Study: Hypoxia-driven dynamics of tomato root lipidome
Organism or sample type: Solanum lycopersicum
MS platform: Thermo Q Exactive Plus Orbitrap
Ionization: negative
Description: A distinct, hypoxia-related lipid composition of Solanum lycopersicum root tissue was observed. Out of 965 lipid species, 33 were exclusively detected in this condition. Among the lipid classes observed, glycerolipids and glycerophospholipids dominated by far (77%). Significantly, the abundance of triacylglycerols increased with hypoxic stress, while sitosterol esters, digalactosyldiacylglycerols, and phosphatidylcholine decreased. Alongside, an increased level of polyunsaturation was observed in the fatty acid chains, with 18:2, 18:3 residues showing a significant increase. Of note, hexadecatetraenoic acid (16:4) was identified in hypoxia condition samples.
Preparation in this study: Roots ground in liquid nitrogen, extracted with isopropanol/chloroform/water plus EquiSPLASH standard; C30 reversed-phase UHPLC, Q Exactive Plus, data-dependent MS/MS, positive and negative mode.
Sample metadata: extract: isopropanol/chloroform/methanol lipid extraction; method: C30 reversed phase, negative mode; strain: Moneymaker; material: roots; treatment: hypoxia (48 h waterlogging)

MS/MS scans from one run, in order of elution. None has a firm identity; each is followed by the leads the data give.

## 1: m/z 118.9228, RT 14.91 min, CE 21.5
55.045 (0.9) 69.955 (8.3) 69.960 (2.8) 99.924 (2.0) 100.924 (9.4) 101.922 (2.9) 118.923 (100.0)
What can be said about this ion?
Reads as inorganic or metal-containing ion. Estimated probability 0.80. The spectrum may be mixed.

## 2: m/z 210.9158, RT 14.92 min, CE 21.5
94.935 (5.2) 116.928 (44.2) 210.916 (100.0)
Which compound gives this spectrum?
Reads as inorganic or metal-containing ion. This scan alone may not settle the call. Estimated probability 0.78.

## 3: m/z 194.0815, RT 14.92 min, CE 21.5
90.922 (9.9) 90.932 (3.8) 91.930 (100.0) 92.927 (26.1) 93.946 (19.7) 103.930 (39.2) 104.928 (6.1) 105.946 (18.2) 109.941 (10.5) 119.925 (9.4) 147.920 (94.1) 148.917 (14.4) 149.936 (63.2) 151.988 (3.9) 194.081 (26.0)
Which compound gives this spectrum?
Reads as inorganic or metal-containing ion. Estimated probability 0.80. The spectrum may be mixed.

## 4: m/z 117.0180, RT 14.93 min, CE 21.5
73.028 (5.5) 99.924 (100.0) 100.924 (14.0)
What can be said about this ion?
Reads as inorganic or metal-containing ion. Estimated probability 0.80. The spectrum may be mixed.

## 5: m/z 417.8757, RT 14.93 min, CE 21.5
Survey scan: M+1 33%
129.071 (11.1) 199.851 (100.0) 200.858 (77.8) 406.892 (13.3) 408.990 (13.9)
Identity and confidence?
Reads as inorganic or metal-containing ion. Estimated probability 0.65.

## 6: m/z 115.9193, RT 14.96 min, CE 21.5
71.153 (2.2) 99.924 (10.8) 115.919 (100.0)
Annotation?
Reads as inorganic or metal-containing ion. This scan alone may not settle the call. Estimated probability 0.78.

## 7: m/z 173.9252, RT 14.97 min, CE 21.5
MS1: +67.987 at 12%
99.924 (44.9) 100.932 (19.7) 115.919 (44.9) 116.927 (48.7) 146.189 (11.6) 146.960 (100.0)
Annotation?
Reads as inorganic or metal-containing ion. Estimated probability 0.80.

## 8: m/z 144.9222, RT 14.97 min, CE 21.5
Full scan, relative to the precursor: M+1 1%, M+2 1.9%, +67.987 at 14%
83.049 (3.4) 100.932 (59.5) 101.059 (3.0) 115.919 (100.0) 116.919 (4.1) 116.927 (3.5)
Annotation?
Reads as inorganic or metal-containing ion. Estimated probability 0.80.

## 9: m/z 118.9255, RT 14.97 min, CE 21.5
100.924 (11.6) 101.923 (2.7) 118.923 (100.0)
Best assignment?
Reads as inorganic or metal-containing ion. This scan alone may not settle the call. Estimated probability 0.78. The spectrum may be mixed.

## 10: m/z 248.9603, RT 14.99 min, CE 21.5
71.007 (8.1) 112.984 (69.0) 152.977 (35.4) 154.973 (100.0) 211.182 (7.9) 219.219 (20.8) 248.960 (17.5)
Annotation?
Reads as inorganic or metal-containing ion. Estimated probability 0.80.

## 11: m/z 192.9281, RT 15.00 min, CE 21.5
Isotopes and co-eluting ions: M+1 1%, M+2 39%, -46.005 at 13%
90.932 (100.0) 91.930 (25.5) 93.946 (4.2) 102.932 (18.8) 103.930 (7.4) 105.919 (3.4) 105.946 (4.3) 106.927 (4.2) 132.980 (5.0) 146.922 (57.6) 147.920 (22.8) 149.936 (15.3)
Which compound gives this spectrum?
Reads as inorganic or metal-containing ion. Estimated probability 0.80.

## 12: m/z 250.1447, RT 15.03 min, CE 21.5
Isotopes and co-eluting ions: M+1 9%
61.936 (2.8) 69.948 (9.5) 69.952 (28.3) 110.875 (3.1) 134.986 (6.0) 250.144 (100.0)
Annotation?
Reads as inorganic or metal-containing ion. This scan alone may not settle the call. Estimated probability 0.78.

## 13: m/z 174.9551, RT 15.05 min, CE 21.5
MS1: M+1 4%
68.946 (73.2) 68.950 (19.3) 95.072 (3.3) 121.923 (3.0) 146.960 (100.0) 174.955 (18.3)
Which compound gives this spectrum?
Reads as inorganic or metal-containing ion. Estimated probability 0.80.

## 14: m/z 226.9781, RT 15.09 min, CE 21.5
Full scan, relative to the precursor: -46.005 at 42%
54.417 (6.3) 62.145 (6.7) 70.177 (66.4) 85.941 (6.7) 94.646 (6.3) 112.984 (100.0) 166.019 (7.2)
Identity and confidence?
Reads as inorganic or metal-containing ion. This scan alone may not settle the call. Estimated probability 0.78.

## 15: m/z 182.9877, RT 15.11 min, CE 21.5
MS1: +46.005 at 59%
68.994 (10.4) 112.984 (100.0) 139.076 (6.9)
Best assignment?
Reads as inorganic or metal-containing ion. This scan alone may not settle the call. Estimated probability 0.78.

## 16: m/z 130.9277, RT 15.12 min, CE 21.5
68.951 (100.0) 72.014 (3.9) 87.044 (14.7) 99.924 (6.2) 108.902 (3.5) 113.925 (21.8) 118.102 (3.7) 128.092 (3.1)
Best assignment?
Reads as inorganic or metal-containing ion. Estimated probability 0.80. The spectrum may be mixed.

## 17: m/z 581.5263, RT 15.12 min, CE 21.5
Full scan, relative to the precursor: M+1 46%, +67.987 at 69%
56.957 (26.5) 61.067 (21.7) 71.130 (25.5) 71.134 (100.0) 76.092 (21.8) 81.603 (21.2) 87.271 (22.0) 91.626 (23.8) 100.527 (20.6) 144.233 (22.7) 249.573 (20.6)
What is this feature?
Best ion formula, uncertain: C35H69N2O4-. This scan alone may not settle the call. Some main peaks are unassigned, so the spectrum may be mixed.

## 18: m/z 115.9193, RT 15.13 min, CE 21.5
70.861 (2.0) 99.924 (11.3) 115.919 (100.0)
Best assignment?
Reads as inorganic or metal-containing ion. This scan alone may not settle the call. Estimated probability 0.78.

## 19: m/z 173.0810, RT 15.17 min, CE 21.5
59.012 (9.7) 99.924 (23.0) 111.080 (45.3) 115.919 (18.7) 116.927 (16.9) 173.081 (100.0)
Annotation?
Reads as inorganic or metal-containing ion. This scan alone may not settle the call. Estimated probability 0.78.

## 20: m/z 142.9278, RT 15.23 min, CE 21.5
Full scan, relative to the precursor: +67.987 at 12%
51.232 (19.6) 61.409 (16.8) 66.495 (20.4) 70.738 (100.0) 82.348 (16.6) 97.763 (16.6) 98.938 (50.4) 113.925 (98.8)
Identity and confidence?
Reads as inorganic or metal-containing ion. This scan alone may not settle the call. Estimated probability 0.78.

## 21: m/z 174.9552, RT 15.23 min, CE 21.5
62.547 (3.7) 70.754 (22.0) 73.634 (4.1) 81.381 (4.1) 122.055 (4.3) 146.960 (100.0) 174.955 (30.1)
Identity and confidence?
Reads as inorganic or metal-containing ion. This scan alone may not settle the call. Estimated probability 0.78.

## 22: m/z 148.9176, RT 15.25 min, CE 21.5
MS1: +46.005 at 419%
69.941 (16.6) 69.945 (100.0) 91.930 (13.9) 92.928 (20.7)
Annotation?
Reads as inorganic or metal-containing ion. Estimated probability 0.80.

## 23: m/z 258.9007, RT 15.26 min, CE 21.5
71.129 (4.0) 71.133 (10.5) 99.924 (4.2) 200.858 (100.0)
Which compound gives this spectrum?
Reads as inorganic or metal-containing ion. This scan alone may not settle the call. Estimated probability 0.78.

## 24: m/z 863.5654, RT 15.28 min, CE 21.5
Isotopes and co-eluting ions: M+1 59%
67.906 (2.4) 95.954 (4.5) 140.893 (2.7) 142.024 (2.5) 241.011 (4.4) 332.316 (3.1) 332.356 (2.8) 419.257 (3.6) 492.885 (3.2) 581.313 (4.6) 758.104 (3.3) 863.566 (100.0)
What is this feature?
Best ion formula, uncertain: C45H84O13P-.

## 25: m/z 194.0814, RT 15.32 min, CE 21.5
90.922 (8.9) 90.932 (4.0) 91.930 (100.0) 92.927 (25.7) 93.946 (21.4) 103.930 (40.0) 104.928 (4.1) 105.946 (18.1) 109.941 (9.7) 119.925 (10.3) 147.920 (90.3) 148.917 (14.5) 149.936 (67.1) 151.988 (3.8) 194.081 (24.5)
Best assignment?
Reads as inorganic or metal-containing ion. Estimated probability 0.80. The spectrum may be mixed.
